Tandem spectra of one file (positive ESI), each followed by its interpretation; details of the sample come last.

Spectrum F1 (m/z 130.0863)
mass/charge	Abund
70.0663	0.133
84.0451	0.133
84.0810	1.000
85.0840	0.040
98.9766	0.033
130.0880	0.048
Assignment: Tentatively Pipecolic acid, O=C(O)C1CCCCN1 (C6H11NO2, [M+H]+). Likely class: Carboxylic acids and derivatives. Observed at 0.3 min.
Assigned peaks: 70.0663 C4H8N+; 84.0451 C4H6NO+; 84.0810 C5H10N+; 130.0880 C6H12NO2+ precursor
Possible structures for C6H11NO2 [M+H]+ (probability): Pipecolic acid, O=C(O)C1CCCCN1 (0.69); other (0.31)

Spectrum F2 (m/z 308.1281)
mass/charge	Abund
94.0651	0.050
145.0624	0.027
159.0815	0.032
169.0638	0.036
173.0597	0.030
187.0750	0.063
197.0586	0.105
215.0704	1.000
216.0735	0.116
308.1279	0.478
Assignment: Candidate ion formulas, none certain: C11H22N3O5S+, score 0.10; C14H18N3O5+, score 0.09. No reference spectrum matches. Observed at 2.2 min.

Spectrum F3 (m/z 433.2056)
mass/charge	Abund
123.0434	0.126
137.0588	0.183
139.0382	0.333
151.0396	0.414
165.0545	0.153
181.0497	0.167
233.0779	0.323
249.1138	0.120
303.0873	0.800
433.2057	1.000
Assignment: Likely formula C18H34O10 ([M+Na]+, ion C18H34NaO10+). This ion alone may not settle the call. Observed at 2.8 min.
Assigned peaks: 151.0396 C8H7O3+; 165.0545 C9H9O3+; 181.0497 C9H9O4+; 433.2057 C18H34NaO10+ precursor

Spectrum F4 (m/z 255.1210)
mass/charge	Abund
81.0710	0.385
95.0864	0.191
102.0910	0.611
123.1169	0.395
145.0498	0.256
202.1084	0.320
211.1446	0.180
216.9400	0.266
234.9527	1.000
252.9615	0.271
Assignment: By mass alone: 95.0864 C7H11+, 81.0710 C6H9+. No confident formula. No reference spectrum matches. Observed at 2.9 min.

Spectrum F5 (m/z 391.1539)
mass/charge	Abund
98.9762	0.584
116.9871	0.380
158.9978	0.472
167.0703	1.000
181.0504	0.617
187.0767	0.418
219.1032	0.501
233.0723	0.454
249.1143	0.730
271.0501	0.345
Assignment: Probably not a sample metabolite as such: calcium adduct ion, CaC15H29NO8+. Observed at 3.1 min.

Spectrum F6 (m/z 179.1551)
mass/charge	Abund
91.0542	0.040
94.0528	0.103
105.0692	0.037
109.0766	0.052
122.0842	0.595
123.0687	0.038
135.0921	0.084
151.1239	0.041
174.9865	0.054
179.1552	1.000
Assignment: Likely formula C11H18N2 ([M+H]+, ion C11H19N2+). Observed at 3.2 min.
Assigned peaks: 91.0542 C7H7+; 105.0692 C8H9+; 109.0766 C6H9N2+; 135.0921 C8H11N2+; 151.1239 C9H15N2+; 179.1552 C11H19N2+ precursor

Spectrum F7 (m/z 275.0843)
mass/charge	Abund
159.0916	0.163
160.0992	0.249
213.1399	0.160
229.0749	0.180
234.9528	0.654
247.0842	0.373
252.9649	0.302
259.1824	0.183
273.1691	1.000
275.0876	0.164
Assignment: Probably not a sample metabolite as such: calcium adduct ion, CaC10H20N2O2Cl+. Observed at 3.2 min.

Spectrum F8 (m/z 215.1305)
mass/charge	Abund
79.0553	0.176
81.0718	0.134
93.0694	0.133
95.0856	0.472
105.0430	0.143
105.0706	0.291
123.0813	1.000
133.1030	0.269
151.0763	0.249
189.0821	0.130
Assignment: Likely formula C11H18O4 ([M+H]+, ion C11H19O4+). This scan alone may not settle the call. Observed at 3.5 min.
Assigned peaks: 79.0553 C6H7+; 81.0718 C6H9+; 93.0694 C7H9+; 95.0856 C7H11+; 105.0706 C8H9+; 123.0813 C8H11O+; 133.1030 C10H13+; 151.0763 C9H11O2+

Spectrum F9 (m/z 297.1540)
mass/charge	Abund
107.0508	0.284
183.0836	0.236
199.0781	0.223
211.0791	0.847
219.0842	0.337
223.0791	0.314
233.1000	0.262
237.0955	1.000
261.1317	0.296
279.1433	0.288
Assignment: Reads as metal adduct ion. Observed at 3.6 min.

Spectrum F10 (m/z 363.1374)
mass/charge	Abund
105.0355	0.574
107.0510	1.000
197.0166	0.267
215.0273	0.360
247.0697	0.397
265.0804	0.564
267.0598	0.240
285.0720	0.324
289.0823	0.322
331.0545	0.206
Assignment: Candidate ion formulas, none certain: C18H23N2O4S+, score 0.28. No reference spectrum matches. Observed at 3.7 min.

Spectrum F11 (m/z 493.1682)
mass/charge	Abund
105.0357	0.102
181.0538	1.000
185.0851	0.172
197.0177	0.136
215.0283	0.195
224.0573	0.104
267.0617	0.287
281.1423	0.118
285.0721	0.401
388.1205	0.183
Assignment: Candidate ion formulas, none certain: C19H29N2O13+, score 0.09. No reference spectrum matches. Observed at 3.7 min.

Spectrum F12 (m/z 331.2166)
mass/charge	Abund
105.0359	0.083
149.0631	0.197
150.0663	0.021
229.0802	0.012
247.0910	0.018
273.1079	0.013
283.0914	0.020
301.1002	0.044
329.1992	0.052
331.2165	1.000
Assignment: Candidate ion formulas, none certain: C15H31N4O2S+, score 0.10. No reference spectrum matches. Observed at 3.8 min.

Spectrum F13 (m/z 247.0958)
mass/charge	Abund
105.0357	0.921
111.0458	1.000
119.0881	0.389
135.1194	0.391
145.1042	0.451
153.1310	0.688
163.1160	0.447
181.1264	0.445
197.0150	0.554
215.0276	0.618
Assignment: By mass alone: 111.0458 C6H7O2+. No confident formula. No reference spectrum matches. Observed at 3.8 min.

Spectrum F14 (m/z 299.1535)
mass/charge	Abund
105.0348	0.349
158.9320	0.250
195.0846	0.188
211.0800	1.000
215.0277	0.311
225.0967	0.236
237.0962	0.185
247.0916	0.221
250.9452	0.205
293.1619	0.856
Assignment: No confident formula. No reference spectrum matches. Observed at 3.8 min.

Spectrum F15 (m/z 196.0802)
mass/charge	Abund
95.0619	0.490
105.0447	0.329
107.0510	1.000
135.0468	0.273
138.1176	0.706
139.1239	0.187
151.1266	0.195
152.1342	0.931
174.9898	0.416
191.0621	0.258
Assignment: No confident formula. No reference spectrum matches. Observed at 3.9 min.

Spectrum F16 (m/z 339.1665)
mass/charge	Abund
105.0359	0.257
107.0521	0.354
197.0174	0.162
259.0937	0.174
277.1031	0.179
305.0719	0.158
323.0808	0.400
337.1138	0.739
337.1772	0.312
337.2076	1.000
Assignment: No confident formula. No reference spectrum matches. Observed at 3.9 min.

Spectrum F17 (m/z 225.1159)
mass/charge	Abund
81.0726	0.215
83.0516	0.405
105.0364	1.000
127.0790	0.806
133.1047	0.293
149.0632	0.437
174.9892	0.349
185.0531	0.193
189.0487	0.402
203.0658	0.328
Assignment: No confident formula. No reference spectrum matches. Observed at 4.0 min.

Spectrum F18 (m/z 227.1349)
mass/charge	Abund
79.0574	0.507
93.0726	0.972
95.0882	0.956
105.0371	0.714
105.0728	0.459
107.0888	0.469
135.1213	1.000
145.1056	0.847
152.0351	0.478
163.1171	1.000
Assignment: Mass differences fit CH2O2 + H2O to 163.1171. No confident formula. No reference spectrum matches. Observed at 4.1 min.

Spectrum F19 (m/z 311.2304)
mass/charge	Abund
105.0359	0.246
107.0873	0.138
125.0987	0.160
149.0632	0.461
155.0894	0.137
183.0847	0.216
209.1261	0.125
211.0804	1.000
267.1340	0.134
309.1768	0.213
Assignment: By mass alone: 107.0873 C8H11+. No confident formula. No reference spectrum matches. Observed at 4.4 min.

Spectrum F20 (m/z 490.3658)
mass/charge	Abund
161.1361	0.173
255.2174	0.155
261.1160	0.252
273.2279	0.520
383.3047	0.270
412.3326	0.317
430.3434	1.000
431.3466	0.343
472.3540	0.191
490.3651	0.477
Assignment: Mass differences fit H2O to 472.3540, C2H4O2 to 430.3434. No confident formula. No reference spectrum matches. Observed at 4.6 min.

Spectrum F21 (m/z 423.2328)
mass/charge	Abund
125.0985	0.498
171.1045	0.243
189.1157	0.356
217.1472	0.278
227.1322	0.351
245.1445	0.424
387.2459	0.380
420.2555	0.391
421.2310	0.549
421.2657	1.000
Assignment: No confident formula. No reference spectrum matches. Observed at 4.7 min.

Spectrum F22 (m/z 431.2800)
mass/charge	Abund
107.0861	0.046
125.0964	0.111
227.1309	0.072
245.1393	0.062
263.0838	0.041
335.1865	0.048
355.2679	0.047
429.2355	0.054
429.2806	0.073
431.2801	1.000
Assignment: Tentative composition C24H40NaO5+. This scan alone may not settle the call. Observed at 5.2 min.
Assigned peaks: 107.0861 C8H11+; 125.0964 C8H13O+; 245.1393 C12H21O5+; 431.2801 C24H40NaO5+ precursor

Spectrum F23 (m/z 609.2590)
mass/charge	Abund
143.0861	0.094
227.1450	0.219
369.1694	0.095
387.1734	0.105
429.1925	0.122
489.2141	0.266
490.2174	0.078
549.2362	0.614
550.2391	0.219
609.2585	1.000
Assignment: Likely formula C28H42O13 ([M+Na]+, ion C28H42NaO13+). This scan alone may not settle the call. Observed at 5.2 min.
Assigned peaks: 143.0861 C11H11+; 227.1450 C16H19O+; 369.1694 C20H26NaO5+; 429.1925 C22H30NaO7+; 609.2585 C28H42NaO13+ precursor

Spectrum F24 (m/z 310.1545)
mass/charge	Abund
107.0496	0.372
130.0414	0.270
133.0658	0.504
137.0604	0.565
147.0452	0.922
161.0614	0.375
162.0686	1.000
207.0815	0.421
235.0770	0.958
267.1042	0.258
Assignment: Candidate ion formulas, none certain: C18H20N3O2+, score 0.72. The first would be C18H19N3O2 as [M+H]+. Assuming C18H20N3O2+: peaks explained: 235.0770 C16H11O2+, 207.0815 C15H11O+, 161.0614 C10H9O2+, 147.0452 C9H7O2+, 137.0604 C8H9O2+, 133.0658 C9H9O+, 107.0496 C7H7O+. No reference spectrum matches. Observed at 5.3 min.

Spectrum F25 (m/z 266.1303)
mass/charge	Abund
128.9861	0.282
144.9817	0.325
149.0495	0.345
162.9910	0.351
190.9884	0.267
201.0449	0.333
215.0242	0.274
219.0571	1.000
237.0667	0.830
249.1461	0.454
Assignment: No confident formula. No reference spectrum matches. Observed at 5.4 min.

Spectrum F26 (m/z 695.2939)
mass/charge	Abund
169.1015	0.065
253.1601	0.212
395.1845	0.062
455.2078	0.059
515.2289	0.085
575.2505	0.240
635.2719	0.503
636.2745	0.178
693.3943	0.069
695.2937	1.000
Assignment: Mass differences fit C2H4O2 to 635.2719, C6H12O6 to 515.2289. No confident formula. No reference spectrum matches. Observed at 5.5 min.

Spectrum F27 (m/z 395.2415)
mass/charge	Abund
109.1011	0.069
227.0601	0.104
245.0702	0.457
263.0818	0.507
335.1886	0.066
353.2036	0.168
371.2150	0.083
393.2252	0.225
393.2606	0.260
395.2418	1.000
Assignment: No confident formula. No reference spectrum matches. Observed at 5.5 min.

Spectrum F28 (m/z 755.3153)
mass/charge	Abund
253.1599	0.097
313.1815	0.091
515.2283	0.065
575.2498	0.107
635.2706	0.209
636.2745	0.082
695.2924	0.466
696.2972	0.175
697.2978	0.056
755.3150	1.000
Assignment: Tentative composition C34H52NaO17+. Observed at 5.5 min.
Assigned peaks: 253.1599 C18H21O+; 313.1815 C20H25O3+; 575.2498 C28H40NaO11+; 755.3150 C34H52NaO17+ precursor

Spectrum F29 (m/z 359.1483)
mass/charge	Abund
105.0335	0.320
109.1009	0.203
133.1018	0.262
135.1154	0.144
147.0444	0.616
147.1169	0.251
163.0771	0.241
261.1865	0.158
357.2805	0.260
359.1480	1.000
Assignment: Candidate ion formulas, none certain: C20H23O6+, score 0.60. The first would be C20H22O6 as [M+H]+. Assuming C20H23O6+: peaks explained: 163.0771 C10H11O2+, 147.1169 C11H15+, 147.0444 C9H7O2+, 135.1154 C10H15+, 133.1018 C10H13+, 109.1009 C8H13+, 105.0335 C7H5O+. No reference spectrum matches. Observed at 5.5 min.

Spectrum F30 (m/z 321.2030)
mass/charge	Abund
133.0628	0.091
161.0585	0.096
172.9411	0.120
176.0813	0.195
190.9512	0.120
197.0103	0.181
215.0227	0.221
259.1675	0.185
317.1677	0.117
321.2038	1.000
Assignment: Tentative composition C19H29O4+. This scan alone may not settle the call. Observed at 5.9 min.

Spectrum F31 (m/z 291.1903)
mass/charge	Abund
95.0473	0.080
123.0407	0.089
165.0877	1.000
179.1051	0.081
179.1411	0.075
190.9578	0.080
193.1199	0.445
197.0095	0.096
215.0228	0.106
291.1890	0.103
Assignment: Candidate ion formulas, none certain: C13H27N2O5+, score 0.10. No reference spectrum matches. Observed at 6.4 min.

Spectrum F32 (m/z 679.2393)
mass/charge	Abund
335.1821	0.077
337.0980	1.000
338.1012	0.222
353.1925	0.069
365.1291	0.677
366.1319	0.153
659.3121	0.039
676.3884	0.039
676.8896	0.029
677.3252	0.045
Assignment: Candidate ion formulas, none certain: C36H39O13+, score 0.24. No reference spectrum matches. Observed at 6.6 min.

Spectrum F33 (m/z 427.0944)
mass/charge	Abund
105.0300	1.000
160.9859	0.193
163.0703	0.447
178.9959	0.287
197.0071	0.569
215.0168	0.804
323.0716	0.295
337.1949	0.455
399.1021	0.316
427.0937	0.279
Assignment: Mass differences fit CO to 399.1021. Candidate ion formulas, none certain: C21H19N2O6S+, score 0.09. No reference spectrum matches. Observed at 6.8 min.

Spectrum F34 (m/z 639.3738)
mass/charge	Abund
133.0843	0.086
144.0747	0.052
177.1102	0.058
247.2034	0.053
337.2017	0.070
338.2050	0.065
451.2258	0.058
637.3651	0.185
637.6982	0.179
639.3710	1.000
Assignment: No confident formula. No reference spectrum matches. Observed at 6.8 min.

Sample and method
Sample origin: Homo sapiens
Instrument: impact
Study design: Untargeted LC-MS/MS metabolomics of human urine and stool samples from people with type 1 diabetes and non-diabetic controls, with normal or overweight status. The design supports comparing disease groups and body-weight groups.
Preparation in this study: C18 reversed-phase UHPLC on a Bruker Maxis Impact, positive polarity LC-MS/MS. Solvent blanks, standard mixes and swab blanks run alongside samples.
Run details: material: Stool; method: C18 RP-UHPLC, positive mode, Bruker Maxis Impact
Dataset: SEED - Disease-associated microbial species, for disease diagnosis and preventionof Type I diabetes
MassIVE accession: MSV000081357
